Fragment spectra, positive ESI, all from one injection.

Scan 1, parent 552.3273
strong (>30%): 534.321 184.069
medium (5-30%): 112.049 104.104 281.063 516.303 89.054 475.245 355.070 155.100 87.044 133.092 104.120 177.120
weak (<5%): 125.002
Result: Losses from the precursor: H2O to 534.321, 2 H2O to 516.303. By mass alone: 87.044 C4H7O2+. No confident formula. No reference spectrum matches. Eluted at 3.3 min.

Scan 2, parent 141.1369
strong (>30%): 141.137 [C8H17N2+ precursor] 58.064 [C3H8N+ (loss of C5H9N)] 60.081 [C3H10N+ (loss of C5H7N)] 134.073 82.048
medium (5-30%): 81.042 55.052 [C4H7+ (loss of C4H10N2)] 95.058 59.072 69.044 [C3H5N2+ (loss of C5H12)] 58.956 45.058 44.049 [C2H6N+ (loss of C6H11N)] 99.978 96.081 [C6H10N+ (loss of C2H7N)] 82.064 [C5H8N+ (loss of C3H9N)] 68.050 [C4H6N+ (loss of C4H11N)] 57.044 [C2H5N2+ (loss of C6H12)] 54.033 [C3H4N+ (loss of C5H13N)] 70.065 [C4H8N+ (loss of C4H9N)] 56.048 [C3H6N+ (loss of C5H11N)]
Result: Tentative composition C8H17N2+. Confidence 0.86. Eluted at 3.3 min.

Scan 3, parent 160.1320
strong (>30%): 109.075 58.064 [C3H8N+] 82.065 [C5H8N+ (loss of C3H10O2)] 70.066 [C4H8N+ (loss of C4H10O2)] 100.072 112.057 41.038 [C3H5+]
medium (5-30%): 72.083 57.069 [C4H9+] 128.069 83.048 [C5H7O+ (loss of C3H11NO)] 46.028 [CH4NO+] 69.069 [C5H9+ (loss of C3H9NO2)] 111.050 43.016 95.057 83.056 67.026 58.952
Result: Tentative composition C8H18NO2+. Confidence 0.75. Eluted at 3.2 min.

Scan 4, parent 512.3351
strong (>30%): 512.338 [C24H51NO8P+ precursor] 184.072 [C5H15NO4P+] 104.106 [C5H14NO+]
medium (5-30%): 494.326 [C24H49NO7P+ (loss of H2O)]
weak (<5%): 258.116 125.001 86.096
Result: A weak lead: LPC 16:0;O, C24H50NO8P, [M+H]+. Confidence 0.97. Eluted at 3.2 min.

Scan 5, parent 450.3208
strong (>30%): 414.303 [C26H40NO3+ (loss of 2 H2O)]
medium (5-30%): 357.286 339.278 321.260 225.159 339.263 [C24H35O+]
weak (<5%): 432.306
Result: Likely glycodeoxycholic acid, CC(CCC(=O)NCC(=O)O)C1CCC2C3CCC4CC(O)CCC4(C)C3CC(O)C12C or a close isomer (C26H43NO5, [M+H]+). Confidence 0.87. Eluted at 3.2 min.
Ranked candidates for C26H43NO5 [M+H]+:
  glycodeoxycholic acid, CC(CCC(=O)NCC(=O)O)C1CCC2C3CCC4CC(O)CCC4(C)C3CC(O)C12C, p=0.15
  Glycoursodeoxycholic acid, CC(CCC(=O)NCC(=O)O)C1CCC2C3C(O)CC4CC(O)CCC4(C)C3CCC12C, p=0.06
  not listed, p=0.79

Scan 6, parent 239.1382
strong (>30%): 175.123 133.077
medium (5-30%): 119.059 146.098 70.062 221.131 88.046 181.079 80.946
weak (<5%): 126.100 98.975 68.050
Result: Losses from the precursor: CH2O2 + H2O to 175.123. Formula candidates: C10H24O4P+ (43% of fragment height). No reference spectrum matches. Eluted at 3.4 min.

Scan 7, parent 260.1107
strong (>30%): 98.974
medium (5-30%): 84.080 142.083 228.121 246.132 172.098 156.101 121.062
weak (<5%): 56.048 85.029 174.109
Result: Losses from the precursor: C6H8O6 to 84.080. By mass alone: 84.080 C5H10N+. No confident formula. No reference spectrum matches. Eluted at 3.4 min.

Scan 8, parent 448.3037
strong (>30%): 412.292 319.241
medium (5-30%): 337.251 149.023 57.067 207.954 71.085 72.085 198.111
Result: Ion formula C26H42NO5+; adduct and structure open. Much of the strong signal is not assigned to this ion. Eluted at 3.3 min.

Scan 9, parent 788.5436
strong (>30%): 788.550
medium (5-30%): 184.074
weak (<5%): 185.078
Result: Likely formula C42H78NO10P ([M+H]+, ion C42H79NO10P+). Class: Glycerophospholipids. Confidence 0.86. Eluted at 3.2 min.

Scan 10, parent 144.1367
strong (>30%): 67.054 [C5H7+ (loss of C3H11NO)] 60.080 [C3H10N+ (loss of C5H8O)] 43.019 [C2H3O+] 57.069 [C4H9+ (loss of C4H9NO)] 85.064 [C5H9O+ (loss of C3H9N)]
medium (5-30%): 98.081 96.065 58.064 [C3H8N+ (loss of C5H10O)] 57.030 59.070 97.073 41.040 [C3H5+] 65.040 [C5H5+ (loss of C3H13NO)] 41.035 85.071
weak (<5%): 44.048
Result: Likely formula C8H18NO ([M]+, ion C8H18NO+). Confidence 0.73. Eluted at 3.4 min.
Ranked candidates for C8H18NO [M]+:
  trimethyl(oxolan-2-ylmethyl)azanium, C[N+](C)(C)CC1CCCO1, p=0.07
  trimethyl(5-oxopentyl)azanium, C[N+](C)(C)CCCCC=O, p=0.03
  not listed, p=0.90

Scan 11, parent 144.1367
strong (>30%): 67.053 [C5H7+ (loss of C3H11NO)] 60.082 [C3H10N+ (loss of C5H8O)] 85.066 [C5H9O+ (loss of C3H9N)] 57.069 [C4H9+ (loss of C4H9NO)] 41.039 [C3H5+] 98.081
medium (5-30%): 126.071 44.050 [C2H6N+] 58.065 [C3H8N+ (loss of C5H10O)] 55.053 [C4H7+ (loss of C4H11NO)] 82.041 43.017 [C2H3O+] 102.968 45.056 97.069
weak (<5%): 83.996 65.036 57.031
Result: Likely formula C8H18NO ([M]+, ion C8H18NO+). Confidence 0.73. Eluted at 3.3 min.
Ranked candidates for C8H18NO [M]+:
  trimethyl(oxolan-2-ylmethyl)azanium, C[N+](C)(C)CC1CCCO1, p=0.07
  trimethyl(5-oxopentyl)azanium, C[N+](C)(C)CCCCC=O, p=0.03
  not listed, p=0.90

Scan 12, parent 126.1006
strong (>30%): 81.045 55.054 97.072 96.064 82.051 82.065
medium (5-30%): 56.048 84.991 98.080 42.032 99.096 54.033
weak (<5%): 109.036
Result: By mass alone: 56.048 C3H6N+, 54.033 C3H4N+. No confident formula. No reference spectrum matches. Eluted at 3.4 min.

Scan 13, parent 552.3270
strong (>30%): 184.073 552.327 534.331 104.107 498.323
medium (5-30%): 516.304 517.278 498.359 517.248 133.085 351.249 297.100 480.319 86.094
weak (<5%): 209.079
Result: Losses from the precursor: 2 H2O to 516.304. By mass alone: 104.107 C5H14NO+. No confident formula. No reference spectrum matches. Eluted at 3.3 min.

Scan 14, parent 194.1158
strong (>30%): 91.053 [C7H7+] 94.064 [C6H8N+]
medium (5-30%): 76.039 [C2H6NO2+] 86.032 75.026 59.048 [C3H7O+] 148.108 148.118
Result: Likely formula C11H15NO2 ([M+H]+, ion C11H16NO2+). Confidence 0.79. Eluted at 3.2 min.

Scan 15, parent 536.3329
strong (>30%): 518.326 [C26H49NO7P+ (loss of H2O)] 281.052 184.074
medium (5-30%): 104.106 [C5H14NO+] 536.335 [C26H51NO8P+ precursor] 415.045 500.321 341.015 147.065 [C6H11O4+] 503.112
weak (<5%): 221.084 299.060 415.029 326.973 326.958
Result: Likely the lipid PC 18:1 (C26H50NO8P, [M+H]+). A better scan would help confirm this. Confidence 0.70. Eluted at 3.2 min.

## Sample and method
Preparation in this study: UPLC-QTOF-MS of vinegar, positive mode.
Study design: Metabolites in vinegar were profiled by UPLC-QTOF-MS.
This injection: method: positive mode UPLC-QTOF; run type: pooled QC
Dataset: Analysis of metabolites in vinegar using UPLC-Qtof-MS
Keywords: vinegar
